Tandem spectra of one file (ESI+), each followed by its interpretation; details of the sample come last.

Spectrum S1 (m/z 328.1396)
120.082	7
127.039	6	C6H7O3+
127.084	5
132.082	5	C9H10N+
133.078	7
149.065	9
152.056	6	C4H10NO5+
156.085	6
161.070	6
166.091	7
167.075	5
176.066	8
178.062	6
178.087	7	C10H12NO2+
185.088	6
211.944	6
221.083	6
246.111	7
247.115	5
264.123	30	C14H18NO4+
273.916	5
292.122	9
293.763	6
307.056	6
310.129	100	C15H20NO6+
311.129	16
315.064	6
324.937	6
Annotation: [M+H]+ of C15H21NO7; a weak lead is O=CC(NC(Cc1ccccc1)C(=O)O)C(O)C(O)C(O)CO or something close to it. (p = 0.56). RT 1.2 min.
Possible structures for C15H21NO7 [M+H]+ (probability): O=CC(NC(Cc1ccccc1)C(=O)O)C(O)C(O)C(O)CO 0.23; none of these 0.77

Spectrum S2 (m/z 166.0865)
74.954	6
84.959	10
102.973	3
119.041	3
120.053	4
120.082	100	C8H10N+ phenylalanine immonium
120.143	3
121.082	2
123.043	4
126.074	5
131.020	4
131.047	5
143.980	3
143.999	11
145.006	3
149.061	5
162.009	7
166.087	44	precursor
Annotation: [M+H]+ of C9H11NO2: Phenylalanine, NC(Cc1ccccc1)C(=O)O. Likely class: Carboxylic acids and derivatives. A better scan would help confirm this. (p = 0.92). RT 0.4 min.
Possible structures for C9H11NO2 [M+H]+ (probability): Phenylalanine, NC(Cc1ccccc1)C(=O)O 0.92; none of these 0.08

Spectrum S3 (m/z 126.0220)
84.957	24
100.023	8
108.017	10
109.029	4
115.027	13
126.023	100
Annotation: Best ion formula, uncertain: C2H8NO3S+. RT 0.3 min.

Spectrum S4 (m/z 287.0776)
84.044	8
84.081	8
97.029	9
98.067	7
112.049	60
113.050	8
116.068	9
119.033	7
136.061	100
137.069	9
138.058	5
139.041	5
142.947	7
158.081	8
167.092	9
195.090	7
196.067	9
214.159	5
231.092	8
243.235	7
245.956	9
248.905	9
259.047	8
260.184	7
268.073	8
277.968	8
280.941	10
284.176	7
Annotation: Small ions: 158.081 C7H12NO3+, 84.081 C5H10N+, 84.044 C4H6NO+. Formula: undetermined. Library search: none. RT 1.2 min.

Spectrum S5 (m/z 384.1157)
123.011	5
136.060	26	C4H10NO4+
137.065	6
153.041	4	C5H5N4O2+
162.076	13	C6H12NO4+
173.051	4
188.049	5
192.054	12	C9H8N2O3+•
206.064	5
207.106	5
234.068	7
235.073	4
244.053	6
252.073	100	C9H10N5O4+
253.077	8
254.081	5
256.035	4
263.102	5	C13H15N2O4+
274.096	6
289.056	5	C12H9N4O5+
301.112	4
323.129	5
331.218	14
342.173	6
350.145	4
372.673	5
382.213	7
384.114	70	precursor
Annotation: Tentatively S-N6-succinyladenosine, O=C(O)CC(Nc1ncnc2c1ncn2C1OC(CO)C(O)C1O)C(=O)O (C14H17N5O8, [M+H]+). (p = 0.61). RT 1.3 min.
Possible structures for C14H17N5O8 [M+H]+ (probability): S-N6-succinyladenosine, O=C(O)CC(Nc1ncnc2c1ncn2C1OC(CO)C(O)C1O)C(=O)O 0.61; none of these 0.39

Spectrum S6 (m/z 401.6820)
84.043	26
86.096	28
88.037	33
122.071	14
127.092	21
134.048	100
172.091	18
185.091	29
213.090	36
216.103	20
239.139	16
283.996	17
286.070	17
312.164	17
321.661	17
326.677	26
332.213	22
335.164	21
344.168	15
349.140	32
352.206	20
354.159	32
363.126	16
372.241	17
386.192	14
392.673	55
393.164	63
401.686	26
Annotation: Small ions: 122.071 C6H8N3+, 86.096 C5H12N+. Commonly read as 86.096 (leucine or isoleucine immonium), though other structures fit. Formula: undetermined. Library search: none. RT 1.4 min.

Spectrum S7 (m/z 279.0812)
86.007	8	C3H4NS+
114.102	8
132.013	47
133.056	18
134.063	14
135.063	8
146.027	18	C5H8NO2S+
148.075	100	C9H10NO+
149.078	11
155.086	14	C12H11+
155.113	8
158.060	12	C10H8NO+
172.022	20	C10H6NS+
173.024	9
174.084	15
175.081	10
185.073	21
190.033	22
192.047	22	C10H10NOS+
197.113	11
199.091	8
211.931	11
235.017	11	C10H7N2O3S+
235.045	8
236.960	10
258.958	9
274.975	8
279.079	24	precursor
Annotation: Best ion formula, uncertain: C13H15N2O3S+. (p = 0.58). RT 1.5 min.
Possible structures for C13H14N2O3S [M+H]+ (probability): O=C(O)C1CSC(Cc2c[nH]c3ccc(O)cc23)N1 0.39; none of these 0.61

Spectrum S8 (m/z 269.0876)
84.085	8
97.102	6	C7H13+
129.103	6
136.036	5
136.068	25
137.005	5
137.046	100	C5H5N4O+ (piece *n1cnc2c(=O)nc[nH]c21)
138.049	11
147.982	10
189.000	9
192.112	6
195.016	11
198.970	6
213.982	5
257.247	6
Annotation: Likely Inosine, O=c1nc[nH]c2c1ncn2C1OC(CO)C(O)C1O (C10H12N4O5, [M+H]+). Likely class: Purine nucleosides. A better scan would help confirm this. (p = 0.83). RT 0.6 min.
Possible structures for C10H12N4O5 [M+H]+ (probability): Inosine, O=c1nc[nH]c2c1ncn2C1OC(CO)C(O)C1O 0.83; none of these 0.17

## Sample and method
Sample origin: Mus musculus
Instrument: maXis
Treatment: Streptococcus with saline
Material: small intestine
Study: CalTech murine model autism study
